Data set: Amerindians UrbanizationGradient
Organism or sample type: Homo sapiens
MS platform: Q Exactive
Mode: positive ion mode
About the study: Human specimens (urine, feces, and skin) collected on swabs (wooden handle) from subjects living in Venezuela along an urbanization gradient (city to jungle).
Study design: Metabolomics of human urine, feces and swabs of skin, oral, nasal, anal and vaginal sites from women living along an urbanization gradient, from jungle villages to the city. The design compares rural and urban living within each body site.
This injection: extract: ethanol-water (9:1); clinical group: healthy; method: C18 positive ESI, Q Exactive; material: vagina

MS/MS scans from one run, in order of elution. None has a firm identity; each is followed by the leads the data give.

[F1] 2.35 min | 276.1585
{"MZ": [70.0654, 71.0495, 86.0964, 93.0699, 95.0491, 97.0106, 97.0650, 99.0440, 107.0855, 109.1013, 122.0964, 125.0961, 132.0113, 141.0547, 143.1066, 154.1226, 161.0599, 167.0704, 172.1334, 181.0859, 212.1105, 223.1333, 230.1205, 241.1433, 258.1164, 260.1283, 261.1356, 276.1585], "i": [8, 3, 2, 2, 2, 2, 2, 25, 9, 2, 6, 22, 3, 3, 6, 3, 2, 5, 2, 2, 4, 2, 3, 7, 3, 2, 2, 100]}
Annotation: Ion formula probably C16H22NO3+. This scan alone may not settle the call. (p = 0.74).
Peak formulas, by exact mass: 70.0654 C4H8N+; 71.0495 C4H7O+; 86.0964 C5H12N+; 93.0699 C7H9+; 95.0491 C6H7O+; 97.0650 C6H9O+; 99.0440 C5H7O2+; 107.0855 C8H11+; 109.1013 C8H13+; 122.0964 C8H12N+; 141.0547 C7H9O3+; 143.1066 C8H15O2+; 154.1226 C9H16NO+; 161.0599 C10H9O2+; 167.0704 C9H11O3+; 172.1334 C9H18NO2+; 181.0859 C10H13O3+ (C6H9N lost); 223.1333 C13H19O3+ (C3H3N lost); 260.1283 C15H18NO3+ (CH4 lost); 276.1585 C16H22NO3+ (precursor)

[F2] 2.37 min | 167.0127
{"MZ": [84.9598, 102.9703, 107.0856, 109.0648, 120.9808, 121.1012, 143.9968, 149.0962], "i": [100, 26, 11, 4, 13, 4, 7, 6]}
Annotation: Reads as inorganic or metal-containing ion. (p = 0.80)

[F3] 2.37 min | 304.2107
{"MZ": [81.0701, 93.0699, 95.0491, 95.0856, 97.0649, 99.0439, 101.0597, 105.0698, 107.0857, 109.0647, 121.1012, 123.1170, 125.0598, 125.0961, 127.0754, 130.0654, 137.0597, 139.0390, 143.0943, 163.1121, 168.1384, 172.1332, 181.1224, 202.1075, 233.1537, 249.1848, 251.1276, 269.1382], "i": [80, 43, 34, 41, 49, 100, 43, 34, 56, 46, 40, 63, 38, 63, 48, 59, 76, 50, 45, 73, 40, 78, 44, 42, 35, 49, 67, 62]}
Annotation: Tentatively the lipid CAR 8:0;O (C15H29NO5, [M+H]+). This scan alone may not settle the call. (p = 0.60).
Peak formulas, by exact mass: 81.0701 C6H9+; 93.0699 C7H9+; 95.0491 C6H7O+; 95.0856 C7H11+; 97.0649 C6H9O+; 99.0439 C5H7O2+; 101.0597 C5H9O2+; 105.0698 C8H9+; 107.0857 C8H11+; 109.0647 C7H9O+; 123.1170 C9H15+; 125.0598 C7H9O2+; 127.0754 C7H11O2+; 130.0654 C9H8N+; 137.0597 C8H9O2+; 139.0390 C7H7O3+; 163.1121 C11H15O+; 168.1384 C10H18NO+; 172.1332 C9H18NO2+; 202.1075 C9H16NO4+; 233.1537 C15H21O2+ (H9NO3 lost)

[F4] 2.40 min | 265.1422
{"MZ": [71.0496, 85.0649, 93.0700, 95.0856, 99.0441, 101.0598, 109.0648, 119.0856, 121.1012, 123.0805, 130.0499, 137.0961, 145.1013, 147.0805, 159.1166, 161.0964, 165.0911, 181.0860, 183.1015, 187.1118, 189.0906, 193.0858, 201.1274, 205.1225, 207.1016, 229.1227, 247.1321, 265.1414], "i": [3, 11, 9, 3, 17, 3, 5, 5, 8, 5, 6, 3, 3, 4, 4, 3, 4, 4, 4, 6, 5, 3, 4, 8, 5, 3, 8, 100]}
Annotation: Ion formula probably C13H22NaO4+. Another ion of the same compound would help confirm this. (p = 0.88).
Peak formulas, by exact mass: 71.0496 C4H7O+; 85.0649 C5H9O+; 93.0700 C7H9+; 95.0856 C7H11+; 99.0441 C5H7O2+; 101.0598 C5H9O2+; 109.0648 C7H9O+; 119.0856 C9H11+; 137.0961 C9H13O+; 145.1013 C11H13+; 147.0805 C10H11O+; 159.1166 C12H15+; 161.0964 C11H13O+; 165.0911 C10H13O2+; 181.0860 C10H13O3+ (C3H9NaO lost); 183.1015 C10H15O3+ (C3H7NaO lost); 187.1118 C13H15O+ (H7NaO3 lost); 205.1225 C13H17O2+ (H5NaO2 lost); 247.1321 C13H20NaO3+ (H2O lost); 265.1414 C13H22NaO4+ (precursor)

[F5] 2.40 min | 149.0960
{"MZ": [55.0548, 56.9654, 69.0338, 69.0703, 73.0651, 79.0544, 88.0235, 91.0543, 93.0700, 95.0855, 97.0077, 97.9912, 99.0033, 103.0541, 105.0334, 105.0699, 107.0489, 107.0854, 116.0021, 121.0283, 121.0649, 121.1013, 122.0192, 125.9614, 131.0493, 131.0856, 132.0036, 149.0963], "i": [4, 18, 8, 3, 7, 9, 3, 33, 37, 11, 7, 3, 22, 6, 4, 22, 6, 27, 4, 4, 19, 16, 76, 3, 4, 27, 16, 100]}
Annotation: Composition C10H13O+; not identified further. (p = 1.00).
Peak formulas, by exact mass: 55.0548 C4H7+ (C6H6O lost); 69.0338 C4H5O+ (C6H8 lost); 69.0703 C5H9+ (C5H4O lost); 73.0651 C4H9O+ (C6H4 lost); 79.0544 C6H7+ (C4H6O lost); 91.0543 C7H7+ (C3H6O lost); 93.0700 C7H9+ (C3H4O lost); 95.0855 C7H11+ (C3H2O lost); 103.0541 C8H7+ (C2H6O lost); 105.0334 C7H5O+ (C3H8 lost); 105.0699 C8H9+ (C2H4O lost); 107.0489 C7H7O+ (C3H6 lost); 107.0854 C8H11+ (C2H2O lost); 121.0649 C8H9O+ (C2H4 lost); 131.0856 C10H11+ (H2O lost); 149.0963 C10H13O+ (precursor)

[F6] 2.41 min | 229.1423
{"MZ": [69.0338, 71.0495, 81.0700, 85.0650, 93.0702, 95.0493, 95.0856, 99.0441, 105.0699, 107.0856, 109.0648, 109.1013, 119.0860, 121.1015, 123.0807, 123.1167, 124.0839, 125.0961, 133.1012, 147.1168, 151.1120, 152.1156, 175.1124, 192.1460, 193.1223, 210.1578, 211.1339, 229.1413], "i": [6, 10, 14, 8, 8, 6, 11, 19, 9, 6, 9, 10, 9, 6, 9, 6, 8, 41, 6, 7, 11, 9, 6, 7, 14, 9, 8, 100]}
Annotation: Mass differences fit 2 H2O to 193.1223. Ranked ion formulas (unconfirmed): C12H21O4+, score 0.81. The first would be C12H20O4 as [M+H]+. Assuming C12H21O4+: fragment formulas: 211.1339 C12H19O3+, 193.1223 C12H17O2+, 175.1124 C12H15O+, 151.1120 C10H15O+, 147.1168 C11H15+, 123.1167 C9H15+, 119.0860 C9H11+, 109.1013 C8H13+, 109.0648 C7H9O+, 107.0856 C8H11+, 105.0699 C8H9+, 99.0441 C5H7O2+, 95.0856 C7H11+, 95.0493 C6H7O+, 93.0702 C7H9+, 85.0650 C5H9O+, 81.0700 C6H9+, 71.0495 C4H7O+, 69.0338 C4H5O+. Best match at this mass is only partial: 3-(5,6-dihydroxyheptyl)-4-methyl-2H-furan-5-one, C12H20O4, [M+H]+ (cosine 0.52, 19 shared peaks). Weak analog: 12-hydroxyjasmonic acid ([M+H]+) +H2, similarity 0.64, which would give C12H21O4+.

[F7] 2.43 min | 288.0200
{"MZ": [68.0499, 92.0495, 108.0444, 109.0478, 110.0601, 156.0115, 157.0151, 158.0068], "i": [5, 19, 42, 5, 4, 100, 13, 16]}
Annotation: Tentatively Cc1onc(NS(=O)(=O)c2ccc(N)cc2)c1Cl (C10H10ClN3O3S, [M+H]+). (p = 0.67).
Ranked candidates for C10H10ClN3O3S [M+H]+: Cc1onc(NS(=O)(=O)c2ccc(N)cc2)c1Cl: 0.67; other: 0.33
Peak formulas, by exact mass: 68.0499 C4H6N+; 92.0495 C6H6N+; 108.0444 C6H6NO+; 110.0601 C6H8NO+; 156.0115 C6H6NO2S+

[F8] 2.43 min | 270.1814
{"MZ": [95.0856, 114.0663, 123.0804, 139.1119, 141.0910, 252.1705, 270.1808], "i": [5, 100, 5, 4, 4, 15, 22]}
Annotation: C13H24N3O3+; most likely C13H23N3O3 as [M+H]+. No structure assigned. (p = 0.76).
Peak formulas, by exact mass: 95.0856 C7H11+; 114.0663 C4H8N3O+; 139.1119 C9H15O+; 141.0910 C8H13O2+; 252.1705 C13H22N3O2+ (H2O lost); 270.1808 C13H24N3O3+ (precursor)

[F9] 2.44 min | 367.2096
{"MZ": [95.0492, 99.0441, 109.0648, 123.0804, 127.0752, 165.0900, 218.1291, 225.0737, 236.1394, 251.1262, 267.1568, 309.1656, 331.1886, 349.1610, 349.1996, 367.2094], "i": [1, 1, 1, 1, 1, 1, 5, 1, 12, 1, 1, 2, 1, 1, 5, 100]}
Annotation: [M+Na]+ of C18H32O6; a weak lead is delta14-9-PhytoF, CCC(O)C=CC(O)C1CC(O)C(CCCCCCCC(=O)O)O1 or something close to it. (p = 0.57).
Ranked candidates for C18H32O6 [M+Na]+: delta14-9-PhytoF, CCC(O)C=CC(O)C1CC(O)C(CCCCCCCC(=O)O)O1: 0.14; delta10-13-PhytoF, CCC1OC(C(O)C=CC(O)CCCCCCCC(=O)O)CC1O: 0.06; delta14-10-PhytoF, CCC(O)C=CC1OC(C(O)CCCCCCCC(=O)O)CC1O: 0.06; FA 18:2+4O, CCC(O)C1CC(O)C(C=CC(O)CCCCCCCC(=O)O)O1: 0.06; CCC(O)C1CC(O)C(CC=CCC(O)CCCCCC(=O)O)O1: 0.05; other: 0.63
Peak formulas, by exact mass: 95.0492 C6H7O+; 99.0441 C5H7O2+; 109.0648 C7H9O+; 127.0752 C7H11O2+; 225.0737 C9H14NaO5+; 251.1262 C12H20NaO4+; 267.1568 C13H24NaO4+; 309.1656 C15H26NaO5+ (C3H6O lost); 349.1996 C18H30NaO5+ (H2O lost); 367.2094 C18H32NaO6+ (precursor)

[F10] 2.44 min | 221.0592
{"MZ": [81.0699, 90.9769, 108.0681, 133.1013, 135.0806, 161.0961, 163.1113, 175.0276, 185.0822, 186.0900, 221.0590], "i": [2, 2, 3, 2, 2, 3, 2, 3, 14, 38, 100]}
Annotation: C10H10ClN4+; most likely C10H9ClN4 as [M+H]+. No structure assigned. This scan alone may not settle the call. (p = 0.90).
Ranked candidates for C10H9ClN4 [M+H]+: 4-N-(6-chloropyridazin-3-yl)benzene-1,4-diamine, Nc1ccc(Nc2ccc(Cl)nn2)cc1: 0.26; 4-N-(5-chloropyrimidin-2-yl)benzene-1,4-diamine, Nc1ccc(Nc2ncc(Cl)cn2)cc1: 0.04; Nc1ccc(Nc2nccc(Cl)n2)cc1 (in silico): 0.03; other: 0.67
Peak formulas, by exact mass: 81.0699 C6H9+; 185.0822 C10H9N4+ (HCl lost); 186.0900 C10H10N4+•; 221.0590 C10H10ClN4+ (precursor)

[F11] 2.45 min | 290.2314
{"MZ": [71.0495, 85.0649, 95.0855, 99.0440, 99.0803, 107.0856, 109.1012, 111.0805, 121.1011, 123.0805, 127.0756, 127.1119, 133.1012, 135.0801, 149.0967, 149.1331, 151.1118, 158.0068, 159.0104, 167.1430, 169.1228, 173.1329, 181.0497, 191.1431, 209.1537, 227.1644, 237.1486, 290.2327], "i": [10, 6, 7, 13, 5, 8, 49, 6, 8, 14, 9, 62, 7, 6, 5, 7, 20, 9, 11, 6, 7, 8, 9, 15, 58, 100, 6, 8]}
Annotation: C15H32NO4+; most likely C15H28O4 as [M+NH4]+. No structure assigned. (p = 0.84).
Peak formulas, by exact mass: 71.0495 C4H7O+; 85.0649 C5H9O+; 95.0855 C7H11+; 99.0440 C5H7O2+; 99.0803 C6H11O+; 107.0856 C8H11+; 109.1012 C8H13+; 111.0805 C7H11O+; 127.0756 C7H11O2+; 127.1119 C8H15O+; 135.0801 C9H11O+; 149.0967 C10H13O+; 149.1331 C11H17+; 151.1118 C10H15O+; 173.1329 C13H17+; 191.1431 C13H19O+ (C2H13NO3 lost); 209.1537 C13H21O2+ (C2H11NO2 lost); 227.1644 C13H23O3+ (C2H9NO lost); 290.2327 C15H32NO4+ (precursor)

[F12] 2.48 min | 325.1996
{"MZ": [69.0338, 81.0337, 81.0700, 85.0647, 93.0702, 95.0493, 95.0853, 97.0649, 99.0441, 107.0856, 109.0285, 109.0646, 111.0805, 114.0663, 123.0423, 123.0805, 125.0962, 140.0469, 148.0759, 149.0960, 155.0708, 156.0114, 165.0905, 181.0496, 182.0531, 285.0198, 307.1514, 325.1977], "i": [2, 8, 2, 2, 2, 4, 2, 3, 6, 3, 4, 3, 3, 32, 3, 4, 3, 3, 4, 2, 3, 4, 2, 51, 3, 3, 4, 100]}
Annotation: Low-mass fragments fit 155.0708 C8H11O3+, 107.0856 C8H11+.

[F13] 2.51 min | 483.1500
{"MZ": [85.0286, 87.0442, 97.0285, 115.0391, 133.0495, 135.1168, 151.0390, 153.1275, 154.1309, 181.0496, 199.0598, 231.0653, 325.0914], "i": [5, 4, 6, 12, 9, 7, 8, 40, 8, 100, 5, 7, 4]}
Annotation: [M+H]+ of C22H26O12; a weak lead is 4-Hydroxy-2-methoxyphenol 1-O-(6-O-syringoyl)glucoside, COc1cc(O)ccc1OC1OC(COC(=O)c2cc(OC)c(O)c(OC)c2)C(O)C(O)C1O or something close to it. Likely class: Tannins. (p = 0.51).
Ranked candidates for C22H26O12 [M+H]+: COc1cc(OC2OC(COC(=O)c3cc(OC)c(O)c(OC)c3)C(O)C(O)C2O)ccc1O: 0.13; 4-Hydroxy-2-methoxyphenol 1-O-(6-O-syringoyl)glucoside, COc1cc(O)ccc1OC1OC(COC(=O)c2cc(OC)c(O)c(OC)c2)C(O)C(O)C1O: 0.07; other: 0.80
Peak formulas, by exact mass: 85.0286 C4H5O2+; 87.0442 C4H7O2+; 97.0285 C5H5O2+; 115.0391 C5H7O3+; 133.0495 C5H9O4+; 135.1168 C10H15+; 151.0390 C8H7O3+; 153.1275 C10H17O+; 181.0496 C9H9O4+; 199.0598 C9H11O5+; 231.0653 C13H11O4+; 325.0914 C15H17O8+

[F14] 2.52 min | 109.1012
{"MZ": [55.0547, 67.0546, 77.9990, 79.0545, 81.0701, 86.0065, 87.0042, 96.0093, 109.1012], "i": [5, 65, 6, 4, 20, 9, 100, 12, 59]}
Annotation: Composition C8H13+; not identified further.

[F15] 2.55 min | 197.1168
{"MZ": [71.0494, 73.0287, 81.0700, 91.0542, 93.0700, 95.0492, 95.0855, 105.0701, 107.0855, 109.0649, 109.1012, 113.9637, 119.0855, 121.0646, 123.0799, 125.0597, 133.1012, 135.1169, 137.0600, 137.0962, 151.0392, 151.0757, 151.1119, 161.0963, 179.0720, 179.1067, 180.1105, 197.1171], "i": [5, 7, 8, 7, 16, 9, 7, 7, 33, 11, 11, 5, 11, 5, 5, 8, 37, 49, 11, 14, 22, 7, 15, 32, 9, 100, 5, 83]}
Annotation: [M+H]+ of C11H16O3, probably Loliolide, CC1(C)CC(O)CC2(C)OC(=O)C=C12. Likely class: Benzofurans. (p = 0.83).
Ranked candidates for C11H16O3 [M+H]+: Loliolide, CC1(C)CC(O)CC2(C)OC(=O)C=C12: 0.83; other: 0.17
Peak formulas, by exact mass: 71.0494 C4H7O+; 73.0287 C3H5O2+; 81.0700 C6H9+; 91.0542 C7H7+; 93.0700 C7H9+; 95.0492 C6H7O+; 95.0855 C7H11+; 105.0701 C8H9+ (C3H8O3 lost); 107.0855 C8H11+ (C3H6O3 lost); 109.0649 C7H9O+ (C4H8O2 lost); 109.1012 C8H13+ (C3H4O3 lost); 119.0855 C9H11+ (C2H6O3 lost); 121.0646 C8H9O+ (C3H8O2 lost); 125.0597 C7H9O2+ (C4H8O lost); 135.1169 C10H15+ (CH2O3 lost); 137.0600 C8H9O2+ (C3H8O lost); 137.0962 C9H13O+ (C2H4O2 lost); 151.0757 C9H11O2+ (C2H6O lost); 151.1119 C10H15O+ (CH2O2 lost); 161.0963 C11H13O+ (2 H2O lost); 179.1067 C11H15O2+ (H2O lost); 197.1171 C11H17O3+ (precursor)
